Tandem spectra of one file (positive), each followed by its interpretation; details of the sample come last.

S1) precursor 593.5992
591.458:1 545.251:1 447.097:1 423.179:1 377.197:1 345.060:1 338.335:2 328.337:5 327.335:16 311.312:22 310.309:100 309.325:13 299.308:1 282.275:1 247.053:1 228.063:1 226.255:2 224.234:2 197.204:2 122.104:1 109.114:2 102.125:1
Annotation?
Likely formula C38H76N2O2 ([M+H]+, ion C38H77N2O2+). A better scan would help confirm this. RT = 9.5 min.
Assigned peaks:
m/z 309.325 C20H41N2+
m/z 310.309 C20H40NO+
m/z 327.335 C20H43N2O+
Candidates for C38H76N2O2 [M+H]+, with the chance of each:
CCCCCCCCCCCCCCCCCC(=O)NCCNC(=O)CCCCCCCCCCCCCCCCC (0.31)
CC(C)CCCCCCCCCCCCCCC(=O)NCCNC(=O)CCCCCCCCCCCCCCC(C)C (0.05)
other (0.64)

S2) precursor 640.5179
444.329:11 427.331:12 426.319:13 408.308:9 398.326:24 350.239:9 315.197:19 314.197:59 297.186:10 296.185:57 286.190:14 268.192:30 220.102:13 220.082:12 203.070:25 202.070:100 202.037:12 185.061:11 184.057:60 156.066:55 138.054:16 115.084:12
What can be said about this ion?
Ion formula probably C37H70NO7+. A better scan would help confirm this. RT = 9.3 min.
Assigned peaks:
m/z 156.066 C7H10NO3+
m/z 202.070 C8H12NO5+
m/z 203.070 C12H11O3+
m/z 220.082 C8H14NO6+
m/z 268.192 C15H26NO3+
m/z 296.185 C16H26NO4+
m/z 297.186 C20H25O2+
m/z 314.197 C16H28NO5+
m/z 315.197 C20H27O3+
m/z 398.326 C23H44NO4+
m/z 408.308 C24H42NO4+
m/z 426.319 C24H44NO5+
m/z 444.329 C24H46NO6+

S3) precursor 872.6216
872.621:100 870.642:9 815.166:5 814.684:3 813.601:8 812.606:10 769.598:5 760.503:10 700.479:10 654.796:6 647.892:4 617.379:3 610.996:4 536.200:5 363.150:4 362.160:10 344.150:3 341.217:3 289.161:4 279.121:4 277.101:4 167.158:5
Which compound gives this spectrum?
Losses from the precursor: C2H4O2 to 812.606. Formula: undetermined. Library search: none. RT = 9.9 min

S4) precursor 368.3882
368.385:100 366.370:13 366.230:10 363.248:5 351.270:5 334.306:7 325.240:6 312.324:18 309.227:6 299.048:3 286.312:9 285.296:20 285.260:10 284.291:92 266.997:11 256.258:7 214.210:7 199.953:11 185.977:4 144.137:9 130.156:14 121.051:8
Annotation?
Composition C24H50NO+; not identified further. A better scan would help confirm this. Much of the strong signal is not assigned to this ion. RT = 9.3 min

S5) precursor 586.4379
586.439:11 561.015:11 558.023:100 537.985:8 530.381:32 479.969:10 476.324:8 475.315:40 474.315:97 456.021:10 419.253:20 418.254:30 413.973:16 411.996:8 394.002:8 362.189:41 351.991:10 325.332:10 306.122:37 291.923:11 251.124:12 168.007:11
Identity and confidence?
Ion formula probably C36H61NO3P+. A better scan would help confirm this. RT = 9.8 min

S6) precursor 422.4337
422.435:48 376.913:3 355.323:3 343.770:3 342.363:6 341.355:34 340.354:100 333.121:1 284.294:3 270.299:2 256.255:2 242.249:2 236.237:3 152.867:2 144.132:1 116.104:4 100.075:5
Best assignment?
Ion formula probably C28H56NO+. A better scan would help confirm this. RT = 9.9 min

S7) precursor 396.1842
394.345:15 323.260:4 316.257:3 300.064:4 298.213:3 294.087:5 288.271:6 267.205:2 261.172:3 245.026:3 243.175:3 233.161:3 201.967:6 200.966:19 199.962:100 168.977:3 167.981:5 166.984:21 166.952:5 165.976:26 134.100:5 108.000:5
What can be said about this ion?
Ion formula probably C21H34NS3+. A better scan would help confirm this. RT = 9.1 min

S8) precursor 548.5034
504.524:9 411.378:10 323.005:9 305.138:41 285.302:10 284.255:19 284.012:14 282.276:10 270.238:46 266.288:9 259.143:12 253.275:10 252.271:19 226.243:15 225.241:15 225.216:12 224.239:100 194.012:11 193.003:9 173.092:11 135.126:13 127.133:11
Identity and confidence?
Ion formula probably C35H66NO3+. Much of the strong signal is not assigned to this ion. RT = 9.9 min

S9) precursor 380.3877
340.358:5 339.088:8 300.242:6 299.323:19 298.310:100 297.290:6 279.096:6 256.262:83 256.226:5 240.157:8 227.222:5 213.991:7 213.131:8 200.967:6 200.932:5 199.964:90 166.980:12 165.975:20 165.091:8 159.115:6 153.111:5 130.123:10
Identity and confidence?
Likely formula C25H49NO ([M+H]+, ion C25H50NO+). RT = 9.1 min.
Assigned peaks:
m/z 130.123 C7H16NO+
m/z 256.262 C16H34NO+
m/z 298.310 C19H40NO+ (C6H10 lost)
m/z 340.358 C22H46NO+ (C3H4 lost)
Candidates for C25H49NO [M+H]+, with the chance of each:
CCCCCCCCCCCCCCCC(=O)N(C(C)C)C1CCCCC1 (in silico) (0.16)
other (0.84)

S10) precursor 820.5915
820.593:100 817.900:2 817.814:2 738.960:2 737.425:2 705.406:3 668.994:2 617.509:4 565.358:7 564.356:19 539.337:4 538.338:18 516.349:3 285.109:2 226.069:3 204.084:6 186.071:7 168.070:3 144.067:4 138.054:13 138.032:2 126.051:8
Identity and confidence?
Losses from the precursor: C8H13NO5 to 617.509. Formula: undetermined. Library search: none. RT = 10.1 min

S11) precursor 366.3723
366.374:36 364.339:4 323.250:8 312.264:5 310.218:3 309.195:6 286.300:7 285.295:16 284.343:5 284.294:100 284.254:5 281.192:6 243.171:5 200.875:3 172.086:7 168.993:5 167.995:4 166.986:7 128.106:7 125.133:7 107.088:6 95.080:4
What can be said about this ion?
[M+H]+ of C24H47NO; probably N-cyclohexyloctadecanamide, CCCCCCCCCCCCCCCCCC(=O)NC1CCCCC1 or a near isomer. A better scan would help confirm this. RT = 9.2 min.
Assigned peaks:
m/z 125.133 C9H17+
m/z 128.106 C7H14NO+
m/z 284.294 C18H38NO+ (C6H10 lost)
m/z 366.374 precursor
Candidates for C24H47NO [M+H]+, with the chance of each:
N-cyclohexyloctadecanamide, CCCCCCCCCCCCCCCCCC(=O)NC1CCCCC1 (0.73)
other (0.27)

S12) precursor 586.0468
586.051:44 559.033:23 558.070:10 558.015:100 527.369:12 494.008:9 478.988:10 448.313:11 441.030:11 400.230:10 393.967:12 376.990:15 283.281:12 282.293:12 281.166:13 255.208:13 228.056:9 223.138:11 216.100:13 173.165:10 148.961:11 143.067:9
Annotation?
Losses from the precursor: HCN to 559.033, C2H4 to 558.015. Formula: undetermined. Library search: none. RT = 9.2 min

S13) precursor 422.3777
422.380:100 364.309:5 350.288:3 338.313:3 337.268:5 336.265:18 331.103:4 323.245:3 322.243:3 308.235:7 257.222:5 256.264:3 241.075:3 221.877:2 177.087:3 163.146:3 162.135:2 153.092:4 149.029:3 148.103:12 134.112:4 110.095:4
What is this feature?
Ion formula probably C30H48N+. A better scan would help confirm this. RT = 9.6 min

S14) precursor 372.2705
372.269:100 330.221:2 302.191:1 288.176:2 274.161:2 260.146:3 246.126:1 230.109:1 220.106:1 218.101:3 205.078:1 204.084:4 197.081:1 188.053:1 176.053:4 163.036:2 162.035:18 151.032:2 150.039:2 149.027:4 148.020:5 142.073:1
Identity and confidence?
Composition C24H38NS+; not identified further. RT = 9.4 min

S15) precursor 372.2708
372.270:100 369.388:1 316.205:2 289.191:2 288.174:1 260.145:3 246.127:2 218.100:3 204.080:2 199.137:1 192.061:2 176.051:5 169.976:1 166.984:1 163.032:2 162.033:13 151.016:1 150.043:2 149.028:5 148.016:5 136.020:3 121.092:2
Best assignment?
Ion formula probably C24H38NS+. RT = 9.4 min

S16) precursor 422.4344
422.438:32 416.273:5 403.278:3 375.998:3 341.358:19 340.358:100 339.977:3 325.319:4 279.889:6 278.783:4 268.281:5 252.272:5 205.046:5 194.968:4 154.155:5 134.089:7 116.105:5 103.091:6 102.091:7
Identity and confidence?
Ion formula probably C28H56NO+. RT = 9.9 min.
Assigned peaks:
m/z 102.091 C5H12NO+
m/z 340.358 C22H46NO+ (C6H10 lost)
m/z 422.438 precursor
Candidates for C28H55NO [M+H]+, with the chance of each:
N-cyclohexyldocosanamide, CCCCCCCCCCCCCCCCCCCCCC(=O)NC1CCCCC1 (0.36)
other (0.64)

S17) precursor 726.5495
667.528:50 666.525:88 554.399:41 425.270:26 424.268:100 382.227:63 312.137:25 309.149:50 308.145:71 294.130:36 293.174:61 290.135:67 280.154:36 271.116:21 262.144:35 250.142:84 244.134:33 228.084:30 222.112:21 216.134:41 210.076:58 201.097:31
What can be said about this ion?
Ion formula probably C41H76NO9+. A better scan would help confirm this. RT = 9.4 min.
Assigned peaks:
m/z 210.076 C10H12NO4+
m/z 222.112 C12H16NO3+
m/z 244.134 C15H18NO2+
m/z 262.144 C15H20NO3+
m/z 271.116 C13H19O6+
m/z 280.154 C15H22NO4+
m/z 293.174 C17H25O4+
m/z 309.149 C20H21O3+
m/z 424.268 C23H38NO6+
m/z 666.525 C39H72NO7+ (C2H4O2 lost)

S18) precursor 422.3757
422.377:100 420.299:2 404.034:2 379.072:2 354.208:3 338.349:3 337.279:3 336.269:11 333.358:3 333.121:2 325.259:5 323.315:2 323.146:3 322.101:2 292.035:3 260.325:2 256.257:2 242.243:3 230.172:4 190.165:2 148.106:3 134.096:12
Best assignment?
Ion formula probably C30H48N+. A better scan would help confirm this. RT = 9.6 min

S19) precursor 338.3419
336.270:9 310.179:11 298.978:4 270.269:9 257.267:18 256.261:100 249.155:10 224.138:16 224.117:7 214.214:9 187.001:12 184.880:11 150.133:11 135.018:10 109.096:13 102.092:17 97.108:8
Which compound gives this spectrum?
Ion formula probably C22H44NO+. Much of the strong signal is not assigned to this ion. RT = 9.0 min

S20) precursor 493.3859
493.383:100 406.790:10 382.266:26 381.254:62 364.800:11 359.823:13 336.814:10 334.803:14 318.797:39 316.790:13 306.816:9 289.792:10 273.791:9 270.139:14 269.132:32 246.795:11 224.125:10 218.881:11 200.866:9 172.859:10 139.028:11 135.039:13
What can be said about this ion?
Ion formula probably C28H54NaO5+. A better scan would help confirm this. Much of the strong signal is not assigned to this ion. RT = 9.6 min

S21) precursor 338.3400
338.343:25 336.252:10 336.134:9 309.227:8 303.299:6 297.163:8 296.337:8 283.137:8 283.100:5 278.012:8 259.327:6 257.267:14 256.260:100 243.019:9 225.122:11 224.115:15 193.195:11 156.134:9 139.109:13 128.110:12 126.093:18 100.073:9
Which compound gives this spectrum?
Ion formula probably C22H44NO+. Much of the strong signal is not assigned to this ion. RT = 9.1 min

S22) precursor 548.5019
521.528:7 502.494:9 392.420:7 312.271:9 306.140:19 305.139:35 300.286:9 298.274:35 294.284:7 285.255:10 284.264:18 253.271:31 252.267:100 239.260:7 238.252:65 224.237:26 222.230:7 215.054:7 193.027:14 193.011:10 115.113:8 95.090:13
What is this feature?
Tentative formulas, best first: C35H66NO3+ (52% of fragment height). The first would be C35H65NO3 as [M+H]+. If C35H66NO3+: peaks explained: 502.494 C34H64NO+, 298.274 C18H36NO2+, 285.255 C21H33+, 252.267 C17H34N+, 238.252 C16H32N+, 224.237 C15H30N+, 115.113 C7H15O+. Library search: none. RT = 9.8 min

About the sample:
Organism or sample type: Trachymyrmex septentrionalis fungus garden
Mass spectrometer: maXis
Latitude and longitude as deposited: 34.92 N, 79.35 W
Extract: dichloromethane-methanol 2:1
Material: fungus garden
Method: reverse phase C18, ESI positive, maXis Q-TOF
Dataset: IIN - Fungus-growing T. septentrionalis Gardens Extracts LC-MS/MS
Keywords: Trachymyrmex septentrionalis, Fungus-growing ants
